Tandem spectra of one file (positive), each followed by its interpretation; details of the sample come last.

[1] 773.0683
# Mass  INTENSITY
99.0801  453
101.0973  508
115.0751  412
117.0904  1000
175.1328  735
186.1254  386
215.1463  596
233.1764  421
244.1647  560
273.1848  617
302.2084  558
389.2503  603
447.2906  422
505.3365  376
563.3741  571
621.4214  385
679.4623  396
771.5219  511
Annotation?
Not annotated. Retention 8.6 min.

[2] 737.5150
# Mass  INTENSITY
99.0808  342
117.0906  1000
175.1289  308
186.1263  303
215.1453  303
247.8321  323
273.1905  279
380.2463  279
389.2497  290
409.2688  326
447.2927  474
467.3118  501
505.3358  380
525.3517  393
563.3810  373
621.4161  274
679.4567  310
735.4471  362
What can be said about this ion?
Fragments with one fitting formula: 99.0808 C6H11O+. Retention 8.6 min.

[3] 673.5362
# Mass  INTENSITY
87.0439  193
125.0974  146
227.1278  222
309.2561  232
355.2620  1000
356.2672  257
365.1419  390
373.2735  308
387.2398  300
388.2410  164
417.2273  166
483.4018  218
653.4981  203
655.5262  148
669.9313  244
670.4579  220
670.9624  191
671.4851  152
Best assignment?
The ion is C42H73O6+. This scan alone may not settle the call. Retention 8.6 min.

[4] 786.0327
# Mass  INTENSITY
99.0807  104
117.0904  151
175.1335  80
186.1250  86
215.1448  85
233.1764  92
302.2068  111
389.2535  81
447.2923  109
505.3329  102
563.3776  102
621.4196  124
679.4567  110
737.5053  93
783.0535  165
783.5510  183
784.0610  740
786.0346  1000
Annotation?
Fragments with one fitting formula: 99.0807 C6H11O+. Retention 8.6 min.

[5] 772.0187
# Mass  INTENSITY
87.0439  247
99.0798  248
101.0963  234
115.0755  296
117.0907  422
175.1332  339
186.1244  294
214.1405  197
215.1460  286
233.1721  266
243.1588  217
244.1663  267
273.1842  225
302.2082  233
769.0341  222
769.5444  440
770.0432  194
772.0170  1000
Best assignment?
Fragments with one fitting formula: 115.0755 C6H11O2+, 101.0963 C6H13O+, 87.0439 C4H7O2+. Retention 8.7 min.

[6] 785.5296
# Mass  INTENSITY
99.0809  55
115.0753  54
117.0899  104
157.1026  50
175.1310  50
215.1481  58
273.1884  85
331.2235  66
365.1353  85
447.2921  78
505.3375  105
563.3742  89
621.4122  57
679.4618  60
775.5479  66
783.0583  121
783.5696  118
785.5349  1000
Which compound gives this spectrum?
Fragments with one fitting formula: 115.0753 C6H11O2+, 99.0809 C6H11O+. Retention 8.7 min.

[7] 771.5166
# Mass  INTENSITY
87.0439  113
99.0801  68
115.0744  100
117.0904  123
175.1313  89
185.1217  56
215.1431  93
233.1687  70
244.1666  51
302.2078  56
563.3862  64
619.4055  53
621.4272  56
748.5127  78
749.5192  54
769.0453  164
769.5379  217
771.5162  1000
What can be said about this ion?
Fragments with one fitting formula: 87.0439 C4H7O2+. Retention 8.7 min.

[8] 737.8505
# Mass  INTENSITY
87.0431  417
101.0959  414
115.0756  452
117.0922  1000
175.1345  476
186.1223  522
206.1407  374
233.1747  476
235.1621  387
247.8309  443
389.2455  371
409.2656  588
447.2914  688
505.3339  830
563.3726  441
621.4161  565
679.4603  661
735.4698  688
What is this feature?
Fragments with one fitting formula: 115.0756 C6H11O2+, 87.0431 C4H7O2+. Retention 8.7 min.

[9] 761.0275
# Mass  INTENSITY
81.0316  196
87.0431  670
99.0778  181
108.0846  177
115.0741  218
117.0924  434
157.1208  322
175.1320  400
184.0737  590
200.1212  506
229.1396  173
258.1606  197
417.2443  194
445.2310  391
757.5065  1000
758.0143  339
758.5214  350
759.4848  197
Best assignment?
Fragments with one fitting formula: 87.0431 C4H7O2+. Retention 8.7 min.

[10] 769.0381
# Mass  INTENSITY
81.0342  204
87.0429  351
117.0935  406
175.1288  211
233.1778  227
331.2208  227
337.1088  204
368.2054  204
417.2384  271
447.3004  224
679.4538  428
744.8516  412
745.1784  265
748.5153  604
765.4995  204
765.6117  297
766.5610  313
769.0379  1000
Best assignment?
Fragments with one fitting formula: 81.0342 C5H5O+. Retention 8.7 min.

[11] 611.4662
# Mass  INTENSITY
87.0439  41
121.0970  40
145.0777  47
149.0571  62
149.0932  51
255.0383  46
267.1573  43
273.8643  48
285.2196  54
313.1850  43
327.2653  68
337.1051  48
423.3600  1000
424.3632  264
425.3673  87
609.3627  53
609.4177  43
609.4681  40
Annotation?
Ion C39H63O5+, likely [M+H]+ of C39H62O5; structure open. Likely class: Prenol lipids. This scan alone may not settle the call. Retention 8.7 min.
Fragment ions: 423.3600 = C30H47O+ (C9H16O4 lost); 285.2196 = C20H29O+; 267.1573 = C15H23O4+; 87.0439 = C4H7O2+

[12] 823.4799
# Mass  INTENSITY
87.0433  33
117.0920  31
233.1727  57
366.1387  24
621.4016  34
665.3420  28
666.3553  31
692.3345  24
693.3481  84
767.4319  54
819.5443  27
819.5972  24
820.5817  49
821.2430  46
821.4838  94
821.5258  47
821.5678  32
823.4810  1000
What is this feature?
Ion formula probably C42H72NaO14+. Retention 8.7 min.

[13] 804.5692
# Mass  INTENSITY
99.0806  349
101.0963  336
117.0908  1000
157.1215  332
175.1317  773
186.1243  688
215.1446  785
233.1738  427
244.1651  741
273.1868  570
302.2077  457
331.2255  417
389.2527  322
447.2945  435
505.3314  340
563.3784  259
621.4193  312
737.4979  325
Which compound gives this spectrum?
Fragments with one fitting formula: 101.0963 C6H13O+, 99.0806 C6H11O+. Retention 8.7 min.

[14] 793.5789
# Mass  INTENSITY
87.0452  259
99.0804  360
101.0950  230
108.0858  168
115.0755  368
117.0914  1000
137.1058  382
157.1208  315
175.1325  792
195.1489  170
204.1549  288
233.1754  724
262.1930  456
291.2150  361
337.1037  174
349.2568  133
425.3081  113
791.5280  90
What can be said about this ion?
Fragments with one fitting formula: 117.0914 C6H13O2+, 115.0755 C6H11O2+. Retention 8.8 min.

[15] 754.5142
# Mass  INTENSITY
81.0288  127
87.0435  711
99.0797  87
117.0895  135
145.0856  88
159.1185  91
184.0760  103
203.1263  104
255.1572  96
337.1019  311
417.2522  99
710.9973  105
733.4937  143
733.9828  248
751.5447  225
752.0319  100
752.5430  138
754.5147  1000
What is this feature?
Fragments with one fitting formula: 87.0435 C4H7O2+. Retention 8.8 min.

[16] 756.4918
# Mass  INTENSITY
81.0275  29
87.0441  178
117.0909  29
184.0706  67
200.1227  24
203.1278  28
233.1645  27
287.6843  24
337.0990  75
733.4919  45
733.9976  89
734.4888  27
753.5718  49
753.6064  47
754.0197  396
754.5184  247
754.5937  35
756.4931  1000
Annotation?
Ion formula probably C40H70NO12+. This scan alone may not settle the call. Retention 8.8 min.

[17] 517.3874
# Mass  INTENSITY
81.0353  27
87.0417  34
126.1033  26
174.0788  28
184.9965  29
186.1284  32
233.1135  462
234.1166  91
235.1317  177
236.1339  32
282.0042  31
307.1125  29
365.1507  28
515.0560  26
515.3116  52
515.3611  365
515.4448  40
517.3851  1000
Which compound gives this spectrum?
Ion C30H54NaO5+, likely [M+Na]+ of C30H54O5; structure open. This scan alone may not settle the call. Retention 8.8 min.
Fragment ions: 517.3851 = precursor; 235.1317 = C14H19O3+; 233.1135 = C12H18NaO3+

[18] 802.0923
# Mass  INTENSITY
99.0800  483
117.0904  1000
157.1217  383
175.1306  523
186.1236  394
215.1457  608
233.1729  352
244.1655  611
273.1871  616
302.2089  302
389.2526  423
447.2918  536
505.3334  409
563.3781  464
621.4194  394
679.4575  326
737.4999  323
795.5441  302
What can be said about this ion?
Unassigned. Retention 8.8 min.

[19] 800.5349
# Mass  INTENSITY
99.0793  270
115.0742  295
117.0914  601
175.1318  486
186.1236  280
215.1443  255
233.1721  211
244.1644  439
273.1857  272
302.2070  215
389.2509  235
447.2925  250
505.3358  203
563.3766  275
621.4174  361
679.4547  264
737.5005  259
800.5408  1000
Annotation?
Fragments with one fitting formula: 117.0914 C6H13O2+. Retention 8.8 min.

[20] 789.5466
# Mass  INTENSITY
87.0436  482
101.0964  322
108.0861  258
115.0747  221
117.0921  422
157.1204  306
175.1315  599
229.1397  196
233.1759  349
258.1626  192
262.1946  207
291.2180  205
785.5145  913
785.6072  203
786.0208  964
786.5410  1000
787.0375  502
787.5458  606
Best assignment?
Fragments with one fitting formula: 101.0964 C6H13O+, 87.0436 C4H7O2+. Retention 8.8 min.

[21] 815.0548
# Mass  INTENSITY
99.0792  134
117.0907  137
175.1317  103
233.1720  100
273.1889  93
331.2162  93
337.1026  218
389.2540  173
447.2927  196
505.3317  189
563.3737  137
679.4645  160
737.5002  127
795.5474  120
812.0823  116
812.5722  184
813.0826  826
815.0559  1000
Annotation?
Not annotated. Retention 8.8 min.

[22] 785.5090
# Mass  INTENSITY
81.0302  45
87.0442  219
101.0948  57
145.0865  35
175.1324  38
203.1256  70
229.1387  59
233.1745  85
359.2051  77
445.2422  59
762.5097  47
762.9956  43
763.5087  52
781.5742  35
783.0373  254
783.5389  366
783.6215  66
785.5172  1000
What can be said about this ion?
Fragments with one fitting formula: 145.0865 C7H13O3+, 87.0442 C4H7O2+. Retention 8.9 min.

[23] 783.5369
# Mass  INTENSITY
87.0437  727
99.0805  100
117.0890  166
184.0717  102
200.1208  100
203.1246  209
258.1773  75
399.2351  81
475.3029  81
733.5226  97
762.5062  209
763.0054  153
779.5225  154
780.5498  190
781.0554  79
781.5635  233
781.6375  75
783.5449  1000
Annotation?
Fragments with one fitting formula: 99.0805 C6H11O+, 87.0437 C4H7O2+. Retention 8.9 min.

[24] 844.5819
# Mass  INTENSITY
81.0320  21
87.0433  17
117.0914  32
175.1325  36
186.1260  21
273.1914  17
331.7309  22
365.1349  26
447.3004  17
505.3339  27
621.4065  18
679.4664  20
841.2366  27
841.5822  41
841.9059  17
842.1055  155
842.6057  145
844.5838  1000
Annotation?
Fragments with one fitting formula: 117.0914 C6H13O2+, 87.0433 C4H7O2+. Retention 8.9 min.

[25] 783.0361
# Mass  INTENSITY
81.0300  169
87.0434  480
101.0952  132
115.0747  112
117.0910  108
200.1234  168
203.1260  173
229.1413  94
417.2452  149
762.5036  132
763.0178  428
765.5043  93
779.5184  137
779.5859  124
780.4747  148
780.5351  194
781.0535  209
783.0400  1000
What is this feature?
Fragments with one fitting formula: 117.0910 C6H13O2+, 87.0434 C4H7O2+. Retention 8.9 min.

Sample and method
Sample origin: Homo sapiens
Acquired on: maXis
Sample: material: feces
Title: Danone fermentation study
